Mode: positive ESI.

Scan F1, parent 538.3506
86.0986 / 7,
104.1068 / 18 (C5H14NO+),
124.9985 / 8,
184.0725 / 100,
369.1936 / 4,
520.3416 / 6 (C26H51NO7P+ (H2O lost)),
536.3450 / 6,
538.3510 / 24
Likely the lipid LPC 18:1;O (C26H52NO8P, [M+H]+). Eluted at 5.8 min.

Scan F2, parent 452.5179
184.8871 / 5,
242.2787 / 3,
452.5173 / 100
Reads as inorganic or metal-containing ion. This scan alone may not settle the call. Eluted at 9.1 min.

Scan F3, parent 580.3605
86.0978 / 10,
104.1076 / 22 (C5H14NO+),
124.9982 / 6,
184.0730 / 100,
185.0741 / 3,
258.1069 / 8,
440.2412 / 5 (C19H39NO8P+ (C9H16O lost)),
480.2726 / 4,
562.3502 / 10 (C28H53NO8P+ (H2O lost)),
580.3605 / 20 (precursor)
Ion C28H55NO9P+, likely [M+H]+ of C28H54NO9P; structure open. Eluted at 5.2 min.

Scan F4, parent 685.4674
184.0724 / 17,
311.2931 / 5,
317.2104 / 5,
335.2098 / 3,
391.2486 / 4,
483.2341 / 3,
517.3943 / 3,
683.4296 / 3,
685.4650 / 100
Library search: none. Candidate ion formulas, none certain: C33H71N2O8P2+, score 0.46. Eluted at 8.5 min.

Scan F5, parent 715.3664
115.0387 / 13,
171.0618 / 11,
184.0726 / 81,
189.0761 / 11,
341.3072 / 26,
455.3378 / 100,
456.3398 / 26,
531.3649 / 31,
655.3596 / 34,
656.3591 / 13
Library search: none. No formula scored well. Fragments with one fitting formula: 115.0387 C5H7O3+. Eluted at 7.2 min.

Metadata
Sample origin: Mus musculus
MS platform: impact
Preparation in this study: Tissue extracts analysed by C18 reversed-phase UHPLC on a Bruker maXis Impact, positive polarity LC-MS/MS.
Method: C18 RP-UHPLC positive maXis Impact
Treatment: GBS colonization
Material: uterus
Tags: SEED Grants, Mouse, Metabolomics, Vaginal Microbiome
